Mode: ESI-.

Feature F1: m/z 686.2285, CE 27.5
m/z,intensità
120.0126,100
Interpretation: Formula candidates: C34H40NO12S- (93% of fragment height). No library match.

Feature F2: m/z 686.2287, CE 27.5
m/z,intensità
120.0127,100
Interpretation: Formula candidates: C34H40NO12S- (95% of fragment height). The first would be C34H41NO12S as [M-H]-. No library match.

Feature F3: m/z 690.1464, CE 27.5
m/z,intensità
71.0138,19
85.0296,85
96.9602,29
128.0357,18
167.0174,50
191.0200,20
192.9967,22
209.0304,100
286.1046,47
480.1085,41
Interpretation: Fragments with one fitting formula: 128.0357 C5H6NO3-, 85.0296 C4H5O2-, 71.0138 C3H3O2-. No confident formula. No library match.

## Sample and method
Source given for the study: Rhynchosia volubilis
Mass spectrometer: Q Exactive
Dataset: Reference metabolome of Rhynchosia volubilis, several tissues, redundant spectra removed
